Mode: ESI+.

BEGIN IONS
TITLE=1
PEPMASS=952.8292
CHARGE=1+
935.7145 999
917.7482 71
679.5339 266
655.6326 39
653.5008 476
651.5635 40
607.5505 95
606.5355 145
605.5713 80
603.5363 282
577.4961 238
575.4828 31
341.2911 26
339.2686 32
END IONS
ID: Best ion formula, uncertain: C61H110NO6+. This scan alone may not settle the call. Some main peaks are unassigned, so the spectrum may be mixed. Retention 27.8 min.

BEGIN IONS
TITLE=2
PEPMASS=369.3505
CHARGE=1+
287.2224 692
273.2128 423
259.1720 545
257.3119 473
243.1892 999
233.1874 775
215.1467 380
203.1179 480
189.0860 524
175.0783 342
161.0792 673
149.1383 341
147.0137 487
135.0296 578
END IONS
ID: Composition C27H45+; not identified further. This scan alone may not settle the call. Some main peaks are unassigned, so the spectrum may be mixed. Retention 27.9 min.

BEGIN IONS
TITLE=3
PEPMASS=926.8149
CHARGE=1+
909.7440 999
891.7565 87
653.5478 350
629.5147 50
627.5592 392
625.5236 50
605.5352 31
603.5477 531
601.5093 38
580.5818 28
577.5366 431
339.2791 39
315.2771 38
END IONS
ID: Best ion formula, uncertain: C59H108NO6+. Retention 27.9 min.

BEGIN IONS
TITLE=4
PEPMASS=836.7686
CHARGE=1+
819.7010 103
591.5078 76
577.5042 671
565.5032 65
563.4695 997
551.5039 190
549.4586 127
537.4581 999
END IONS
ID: Best ion formula, uncertain: C52H102NO6+. Some main peaks are unassigned, so the spectrum may be mixed. Retention 27.9 min.

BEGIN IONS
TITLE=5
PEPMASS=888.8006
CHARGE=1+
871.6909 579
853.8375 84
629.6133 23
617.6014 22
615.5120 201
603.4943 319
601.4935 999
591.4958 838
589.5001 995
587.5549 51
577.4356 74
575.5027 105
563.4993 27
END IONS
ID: Composition C56H106NO6+; not identified further. This scan alone may not settle the call. Some main peaks are unassigned, so the spectrum may be mixed. Retention 27.9 min.

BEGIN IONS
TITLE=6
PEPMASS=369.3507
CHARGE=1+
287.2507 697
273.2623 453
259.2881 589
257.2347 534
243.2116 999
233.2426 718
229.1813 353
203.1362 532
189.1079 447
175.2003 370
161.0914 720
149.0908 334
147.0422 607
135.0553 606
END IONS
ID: Best ion formula, uncertain: C27H45+. Some main peaks are unassigned, so the spectrum may be mixed. Retention 28.0 min.

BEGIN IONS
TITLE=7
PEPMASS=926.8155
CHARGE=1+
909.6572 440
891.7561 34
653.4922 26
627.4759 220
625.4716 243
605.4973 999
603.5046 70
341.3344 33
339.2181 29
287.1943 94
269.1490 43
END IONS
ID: Composition C59H108NO6+; not identified further. This scan alone may not settle the call. Retention 28.0 min.

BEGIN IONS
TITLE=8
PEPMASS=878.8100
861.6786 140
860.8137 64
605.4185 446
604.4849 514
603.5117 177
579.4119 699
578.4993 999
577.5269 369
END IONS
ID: Best ion formula, uncertain: C55H106NO6+. What was isolated is the M+2 isotope of that ion. Retention 28.0 min.

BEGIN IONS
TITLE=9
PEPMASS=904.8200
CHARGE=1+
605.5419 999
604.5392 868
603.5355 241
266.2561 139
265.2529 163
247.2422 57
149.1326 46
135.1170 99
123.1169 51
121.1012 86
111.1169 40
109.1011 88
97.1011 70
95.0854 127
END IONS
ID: Best ion formula, uncertain: C57H108NO6+. What was isolated is the M+2 isotope of that ion. Retention 28.0 min.

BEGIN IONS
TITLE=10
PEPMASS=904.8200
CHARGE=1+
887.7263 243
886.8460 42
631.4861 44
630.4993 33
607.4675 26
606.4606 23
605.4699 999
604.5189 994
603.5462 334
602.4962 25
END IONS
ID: Best ion formula, uncertain: C57H108NO6+. What was isolated is the M+2 isotope of that ion. Retention 28.1 min.

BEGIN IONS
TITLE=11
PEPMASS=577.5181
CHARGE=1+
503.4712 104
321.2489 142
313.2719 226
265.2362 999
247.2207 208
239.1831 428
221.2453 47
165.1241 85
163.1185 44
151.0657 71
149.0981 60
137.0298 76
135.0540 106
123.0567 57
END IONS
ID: Composition C37H69O4+; not identified further. This scan alone may not settle the call. Some main peaks are unassigned, so the spectrum may be mixed. Retention 28.1 min.

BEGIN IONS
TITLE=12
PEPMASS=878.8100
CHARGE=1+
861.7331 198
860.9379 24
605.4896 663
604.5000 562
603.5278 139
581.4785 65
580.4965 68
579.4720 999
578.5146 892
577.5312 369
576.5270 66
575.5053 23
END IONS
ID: Best ion formula, uncertain: C55H106NO6+. What was isolated is the M+2 isotope of that ion. Retention 28.2 min.

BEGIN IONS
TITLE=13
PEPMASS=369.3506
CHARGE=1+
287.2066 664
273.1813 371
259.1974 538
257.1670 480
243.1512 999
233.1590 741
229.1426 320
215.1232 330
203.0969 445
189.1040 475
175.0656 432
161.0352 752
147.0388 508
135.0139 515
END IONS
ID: Composition C27H45+; not identified further. This scan alone may not settle the call. Some main peaks are unassigned, so the spectrum may be mixed. Retention 28.2 min.

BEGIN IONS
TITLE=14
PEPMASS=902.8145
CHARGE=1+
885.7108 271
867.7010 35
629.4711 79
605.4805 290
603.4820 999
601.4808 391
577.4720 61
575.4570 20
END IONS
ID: Best ion formula, uncertain: C57H108NO6+. Retention 28.2 min.

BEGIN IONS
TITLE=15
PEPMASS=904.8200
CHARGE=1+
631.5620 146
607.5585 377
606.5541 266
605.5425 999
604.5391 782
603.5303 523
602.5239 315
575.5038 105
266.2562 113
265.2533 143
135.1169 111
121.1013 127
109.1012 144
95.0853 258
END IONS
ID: Best ion formula, uncertain: C57H108NO6+. What was isolated is the M+2 isotope of that ion. Retention 28.2 min.

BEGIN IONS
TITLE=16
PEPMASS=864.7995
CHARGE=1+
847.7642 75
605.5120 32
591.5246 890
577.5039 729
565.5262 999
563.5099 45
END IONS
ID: Composition C54H106NO6+; not identified further. Retention 28.2 min.

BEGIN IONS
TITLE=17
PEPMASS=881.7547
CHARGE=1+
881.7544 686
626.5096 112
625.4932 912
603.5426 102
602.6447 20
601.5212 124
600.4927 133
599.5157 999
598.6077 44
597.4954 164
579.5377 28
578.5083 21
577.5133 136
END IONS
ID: Composition C55H102NaO6+; not identified further. This scan alone may not settle the call. Some main peaks are unassigned, so the spectrum may be mixed. Retention 28.2 min.

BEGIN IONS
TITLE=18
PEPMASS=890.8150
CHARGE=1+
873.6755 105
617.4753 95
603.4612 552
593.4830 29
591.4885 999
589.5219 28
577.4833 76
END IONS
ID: Best ion formula, uncertain: C56H108NO6+. This scan alone may not settle the call. Retention 28.2 min.

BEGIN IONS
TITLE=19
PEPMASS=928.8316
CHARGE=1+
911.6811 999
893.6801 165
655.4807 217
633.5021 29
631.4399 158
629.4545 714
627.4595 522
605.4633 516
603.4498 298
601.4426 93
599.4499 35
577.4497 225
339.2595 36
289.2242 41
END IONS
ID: Best ion formula, uncertain: C59H110NO6+. Some main peaks are unassigned, so the spectrum may be mixed. Retention 28.3 min.

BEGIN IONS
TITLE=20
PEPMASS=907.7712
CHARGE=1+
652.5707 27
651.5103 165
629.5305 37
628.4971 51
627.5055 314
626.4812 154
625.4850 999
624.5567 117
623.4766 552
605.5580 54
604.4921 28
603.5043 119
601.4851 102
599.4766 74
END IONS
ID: Composition C57H104NaO6+; not identified further. This scan alone may not settle the call. Retention 28.3 min.

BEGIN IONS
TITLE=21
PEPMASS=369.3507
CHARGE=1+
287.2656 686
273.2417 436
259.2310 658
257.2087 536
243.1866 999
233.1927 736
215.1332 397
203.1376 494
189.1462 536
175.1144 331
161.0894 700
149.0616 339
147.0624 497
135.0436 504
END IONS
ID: Composition C27H45+; not identified further. This scan alone may not settle the call. Some main peaks are unassigned, so the spectrum may be mixed. Retention 28.3 min.

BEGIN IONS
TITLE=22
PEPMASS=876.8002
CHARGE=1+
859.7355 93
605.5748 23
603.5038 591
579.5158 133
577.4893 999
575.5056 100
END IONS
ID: Best ion formula, uncertain: C55H106NO6+. Some main peaks are unassigned, so the spectrum may be mixed. Retention 28.3 min.

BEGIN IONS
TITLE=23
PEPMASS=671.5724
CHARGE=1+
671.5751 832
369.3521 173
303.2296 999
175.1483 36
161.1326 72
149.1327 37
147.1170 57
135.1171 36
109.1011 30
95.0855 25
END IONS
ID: Tentatively the lipid CE 18:2 (C45H76O2, [M+Na]+). Confidence 0.58. Retention 28.3 min.
Peaks: 147.1170 = C11H15+ | 161.1326 = C12H17+ | 303.2296 = C18H32NaO2+ | 369.3521 = C27H45+ | 671.5751 = C45H76NaO2+ precursor

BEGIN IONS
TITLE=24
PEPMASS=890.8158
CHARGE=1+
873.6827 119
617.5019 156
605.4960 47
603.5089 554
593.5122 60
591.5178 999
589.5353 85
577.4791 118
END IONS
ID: Composition C56H108NO6+; not identified further. Retention 28.4 min.

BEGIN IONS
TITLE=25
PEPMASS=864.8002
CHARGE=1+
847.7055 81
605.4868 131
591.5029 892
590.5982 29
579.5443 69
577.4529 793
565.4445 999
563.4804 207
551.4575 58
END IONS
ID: Best ion formula, uncertain: C54H106NO6+. Some main peaks are unassigned, so the spectrum may be mixed. Retention 28.4 min.

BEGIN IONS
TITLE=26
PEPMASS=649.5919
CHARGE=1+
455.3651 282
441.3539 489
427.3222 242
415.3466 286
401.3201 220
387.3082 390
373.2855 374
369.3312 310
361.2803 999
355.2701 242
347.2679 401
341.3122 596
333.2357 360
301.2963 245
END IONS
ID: Best ion formula, uncertain: C45H77O2+. This scan alone may not settle the call. Some main peaks are unassigned, so the spectrum may be mixed. Retention 28.4 min.

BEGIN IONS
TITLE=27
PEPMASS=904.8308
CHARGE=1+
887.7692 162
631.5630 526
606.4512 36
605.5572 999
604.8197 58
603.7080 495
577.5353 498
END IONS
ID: Composition C57H110NO6+; not identified further. This scan alone may not settle the call. Retention 28.5 min.

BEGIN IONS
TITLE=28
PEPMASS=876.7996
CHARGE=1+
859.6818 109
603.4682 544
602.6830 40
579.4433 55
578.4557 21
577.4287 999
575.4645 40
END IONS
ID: Composition C55H106NO6+; not identified further. This scan alone may not settle the call. Some main peaks are unassigned, so the spectrum may be mixed. Retention 28.5 min.

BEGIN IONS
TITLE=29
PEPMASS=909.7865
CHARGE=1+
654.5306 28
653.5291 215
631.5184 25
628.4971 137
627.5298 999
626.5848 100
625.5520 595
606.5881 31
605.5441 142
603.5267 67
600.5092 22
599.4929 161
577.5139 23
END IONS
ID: Best ion formula, uncertain: C57H106NaO6+. Retention 28.5 min.
Peaks: 625.5520 = C40H74NaO3+ | 627.5298 = C39H72NaO4+

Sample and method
Organism: Homo sapiens
Mass spectrometer: LTQ Velos ETD
Run details: method: LC-MS/MS lipidomics positive mode; material: blood plasma; clinical group: undiagnosed disease network participant (proband or relative)
Project: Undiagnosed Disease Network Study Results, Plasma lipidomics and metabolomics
